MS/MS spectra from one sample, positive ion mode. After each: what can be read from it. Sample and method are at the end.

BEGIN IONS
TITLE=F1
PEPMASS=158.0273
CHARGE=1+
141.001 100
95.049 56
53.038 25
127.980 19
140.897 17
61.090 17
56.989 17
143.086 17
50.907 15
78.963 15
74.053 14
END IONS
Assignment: [M+H]+ of C6H7NO2S; best candidate, uncertain: Benzenesulfonamide, NS(=O)(=O)c1ccccc1. A better scan would help confirm this. Estimated probability 0.69. RT 1589 s.
Chance of each structure for C6H7NO2S [M+H]+: Benzenesulfonamide, NS(=O)(=O)c1ccccc1: 69%; other: 31%
Peak assignments: 53.038: C4H5+; 95.049: C6H7O+ loss of HNOS; 127.980: C4H2NO2S+ loss of C2H6; 141.001: C6H5O2S+ loss of NH3

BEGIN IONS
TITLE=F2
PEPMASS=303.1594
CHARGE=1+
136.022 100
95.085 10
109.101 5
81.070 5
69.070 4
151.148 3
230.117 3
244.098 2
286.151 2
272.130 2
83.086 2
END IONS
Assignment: Tentative composition C18H23O4+. This spectrum alone may not be enough to confirm it. Much of the strong signal is not assigned to this ion. RT 621 s.

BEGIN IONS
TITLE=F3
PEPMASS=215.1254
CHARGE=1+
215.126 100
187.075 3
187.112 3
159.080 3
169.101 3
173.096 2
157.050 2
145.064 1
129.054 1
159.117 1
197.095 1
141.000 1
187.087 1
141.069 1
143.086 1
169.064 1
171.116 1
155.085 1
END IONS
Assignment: Unknown. RT 278 s.

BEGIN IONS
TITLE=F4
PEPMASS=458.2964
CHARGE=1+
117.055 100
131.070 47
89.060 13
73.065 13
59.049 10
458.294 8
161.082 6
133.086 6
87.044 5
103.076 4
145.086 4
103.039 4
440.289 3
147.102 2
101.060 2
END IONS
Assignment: C20H44NO10+; most likely C20H40O10 as [M+NH4]+. No structure assigned. Estimated probability 0.77. RT 558 s.
Peak assignments: 59.049: C3H7O+; 73.065: C4H9O+; 87.044: C4H7O2+; 89.060: C4H9O2+; 103.076: C5H11O2+; 117.055: C5H9O3+; 131.070: C6H11O3+; 133.086: C6H13O3+; 161.082: C7H13O4+; 458.294: precursor

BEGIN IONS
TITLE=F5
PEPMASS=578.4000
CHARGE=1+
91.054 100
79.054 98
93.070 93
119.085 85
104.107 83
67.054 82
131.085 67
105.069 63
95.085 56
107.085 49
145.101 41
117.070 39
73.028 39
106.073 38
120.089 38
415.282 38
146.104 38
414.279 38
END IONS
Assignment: By mass alone: 145.101 C11H13+, 131.085 C10H11+, 119.085 C9H11+, 117.070 C9H9+, 107.085 C8H11+, 105.069 C8H9+, 104.107 C5H14NO+, 95.085 C7H11+, 93.070 C7H9+, 91.054 C7H7+, 79.054 C6H7+, 73.028 C3H5O2+, 67.054 C5H7+. Often a marker: 104.107 (choline), 91.054 (benzyl or tropylium); isomers are possible. RT 1037 s.

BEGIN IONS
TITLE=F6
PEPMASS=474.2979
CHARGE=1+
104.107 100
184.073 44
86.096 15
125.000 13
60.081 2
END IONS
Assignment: Tentative composition C24H45NO6P+. Estimated probability 0.74. RT 918 s.
Peak assignments: 86.096: C5H12N+; 104.107: C5H14NO+; 125.000: C2H6O4P+; 184.073: C5H15NO4P+

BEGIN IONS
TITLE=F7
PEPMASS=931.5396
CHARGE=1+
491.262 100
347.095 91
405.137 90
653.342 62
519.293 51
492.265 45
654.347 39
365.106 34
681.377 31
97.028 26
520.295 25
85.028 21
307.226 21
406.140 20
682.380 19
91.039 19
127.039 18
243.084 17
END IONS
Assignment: By mass alone: 127.039 C6H7O3+, 97.028 C5H5O2+, 91.039 C3H7O3+, 85.028 C4H5O2+. RT 1278 s.

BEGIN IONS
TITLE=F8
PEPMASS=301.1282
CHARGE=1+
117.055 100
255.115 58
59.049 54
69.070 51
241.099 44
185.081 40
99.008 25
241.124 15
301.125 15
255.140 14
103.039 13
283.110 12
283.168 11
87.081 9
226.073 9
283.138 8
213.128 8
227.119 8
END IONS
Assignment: By mass alone: 117.055 C5H9O3+, 103.039 C4H7O3+, 99.008 C4H3O3+, 87.081 C5H11O+, 69.070 C5H9+, 59.049 C3H7O+. RT 540 s.

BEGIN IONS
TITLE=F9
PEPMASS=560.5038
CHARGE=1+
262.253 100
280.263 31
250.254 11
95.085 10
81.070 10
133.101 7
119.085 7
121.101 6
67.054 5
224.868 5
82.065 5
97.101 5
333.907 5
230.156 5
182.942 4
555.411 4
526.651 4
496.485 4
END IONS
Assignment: Likely the lipid Cer 36:4;O2 (C36H65NO3, [M+H]+). Estimated probability 0.72. RT 1441 s.
Peak assignments: 67.054: C5H7+; 81.070: C6H9+; 82.065: C5H8N+; 95.085: C7H11+; 97.101: C7H13+; 119.085: C9H11+; 121.101: C9H13+; 133.101: C10H13+; 250.254: C17H32N+; 262.253: C18H32N+; 280.263: C18H34NO+

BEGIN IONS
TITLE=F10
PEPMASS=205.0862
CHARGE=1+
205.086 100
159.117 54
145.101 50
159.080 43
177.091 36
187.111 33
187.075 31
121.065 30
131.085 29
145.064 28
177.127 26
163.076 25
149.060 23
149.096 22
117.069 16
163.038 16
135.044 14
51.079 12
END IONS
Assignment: Composition C12H13O3+; not identified further. Estimated probability 0.99. RT 1609 s.
Peak assignments: 117.069: C9H9+ loss of C3H4O3; 121.065: C8H9O+ loss of C4H4O2; 131.085: C10H11+ loss of C2H2O3; 135.044: C8H7O2+ loss of C4H6O; 145.064: C10H9O+ loss of C2H4O2; 149.060: C9H9O2+ loss of C3H4O; 149.096: C10H13O+ loss of C2O2; 159.080: C11H11O+ loss of CH2O2; 163.076: C10H11O2+ loss of C2H2O; 177.091: C11H13O2+ loss of CO; 187.075: C12H11O2+ loss of H2O; 205.086: precursor

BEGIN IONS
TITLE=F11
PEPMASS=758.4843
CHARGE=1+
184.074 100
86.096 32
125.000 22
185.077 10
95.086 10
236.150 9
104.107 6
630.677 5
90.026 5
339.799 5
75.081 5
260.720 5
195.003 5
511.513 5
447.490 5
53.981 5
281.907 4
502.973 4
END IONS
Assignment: By mass alone: 104.107 C5H14NO+, 95.086 C7H11+, 86.096 C5H12N+. RT 1281 s.

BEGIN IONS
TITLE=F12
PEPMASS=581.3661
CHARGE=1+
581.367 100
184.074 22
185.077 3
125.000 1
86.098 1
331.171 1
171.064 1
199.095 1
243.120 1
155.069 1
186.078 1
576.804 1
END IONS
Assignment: No confident match or formula. RT 1126 s.

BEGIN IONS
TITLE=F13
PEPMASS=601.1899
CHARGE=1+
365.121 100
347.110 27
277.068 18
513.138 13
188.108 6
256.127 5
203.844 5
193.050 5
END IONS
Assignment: Likely O=C(OCCOCCO)c1ccccc1C(=O)OCCOCCOC(=O)c1ccccc1C(=O)OCCOCCO (C28H34O13, [M+Na]+). Likely class: Carboxylic acids and derivatives. Estimated probability 0.71. RT 685 s.
Chance of each structure for C28H34O13 [M+Na]+: O=C(OCCOCCO)c1ccccc1C(=O)OCCOCCOC(=O)c1ccccc1C(=O)OCCOCCO: 71%; other: 29%
Peak assignments: 193.050: C10H9O4+; 277.068: C12H14NaO6+; 347.110: C16H20NaO7+; 365.121: C16H22NaO8+

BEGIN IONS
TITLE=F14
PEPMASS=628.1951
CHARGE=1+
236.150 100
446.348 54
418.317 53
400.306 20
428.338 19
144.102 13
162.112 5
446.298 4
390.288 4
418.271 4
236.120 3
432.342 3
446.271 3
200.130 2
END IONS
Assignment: By mass alone: 162.112 C7H16NO3+, 144.102 C7H14NO2+. RT 1304 s.

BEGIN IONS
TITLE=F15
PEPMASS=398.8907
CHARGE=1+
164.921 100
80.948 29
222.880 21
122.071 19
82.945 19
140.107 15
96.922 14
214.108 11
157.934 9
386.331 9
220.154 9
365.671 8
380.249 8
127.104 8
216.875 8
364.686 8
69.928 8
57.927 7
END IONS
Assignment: Reads as inorganic or metal-containing ion. Estimated probability 0.65. RT 45 s.

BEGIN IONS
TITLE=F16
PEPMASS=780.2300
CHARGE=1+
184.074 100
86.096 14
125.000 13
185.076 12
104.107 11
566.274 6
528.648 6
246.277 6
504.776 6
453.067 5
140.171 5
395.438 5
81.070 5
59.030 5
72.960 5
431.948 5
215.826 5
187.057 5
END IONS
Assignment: By mass alone: 104.107 C5H14NO+, 86.096 C5H12N+. RT 1371 s.

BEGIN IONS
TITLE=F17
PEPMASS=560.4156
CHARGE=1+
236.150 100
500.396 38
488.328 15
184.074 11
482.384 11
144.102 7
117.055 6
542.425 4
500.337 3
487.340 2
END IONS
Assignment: Tentative composition C30H58NO8+. Estimated probability 0.53. RT 1105 s.
Peak assignments: 117.055: C5H9O3+; 144.102: C7H14NO2+; 184.074: C9H12O4+•; 236.150: C10H22NO5+; 482.384: C28H52NO5+ loss of C2H6O3; 500.396: C28H54NO6+ loss of C2H4O2

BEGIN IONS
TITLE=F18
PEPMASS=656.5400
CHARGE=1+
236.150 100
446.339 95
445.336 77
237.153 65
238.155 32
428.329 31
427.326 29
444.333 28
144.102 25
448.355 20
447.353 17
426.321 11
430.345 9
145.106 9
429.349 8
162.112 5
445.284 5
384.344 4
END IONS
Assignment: By mass alone: 162.112 C7H16NO3+, 144.102 C7H14NO2+. RT 1322 s.

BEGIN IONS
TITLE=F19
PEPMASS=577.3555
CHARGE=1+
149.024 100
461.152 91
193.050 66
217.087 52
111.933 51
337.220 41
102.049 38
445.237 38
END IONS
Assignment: Composition C27H54NaO11+; not identified further. Another ion of the same compound would help confirm this. RT 946 s.

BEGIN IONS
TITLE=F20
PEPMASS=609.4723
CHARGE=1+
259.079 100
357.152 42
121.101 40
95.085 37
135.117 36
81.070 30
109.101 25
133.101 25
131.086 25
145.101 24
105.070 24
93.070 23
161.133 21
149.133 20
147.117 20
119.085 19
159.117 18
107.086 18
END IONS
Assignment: Tentative composition C36H65O7+. Another ion of the same compound would help confirm this. Estimated probability 0.69. RT 890 s.
Peak assignments: 81.070: C6H9+; 93.070: C7H9+; 95.085: C7H11+; 105.070: C8H9+; 107.086: C8H11+; 109.101: C8H13+; 119.085: C9H11+; 121.101: C9H13+; 131.086: C10H11+; 133.101: C10H13+; 135.117: C10H15+; 145.101: C11H13+; 147.117: C11H15+; 149.133: C11H17+; 159.117: C12H15+; 161.133: C12H17+

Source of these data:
Source given for the study: environmental samples
Mass spectrometer: Q Exactive
Preparation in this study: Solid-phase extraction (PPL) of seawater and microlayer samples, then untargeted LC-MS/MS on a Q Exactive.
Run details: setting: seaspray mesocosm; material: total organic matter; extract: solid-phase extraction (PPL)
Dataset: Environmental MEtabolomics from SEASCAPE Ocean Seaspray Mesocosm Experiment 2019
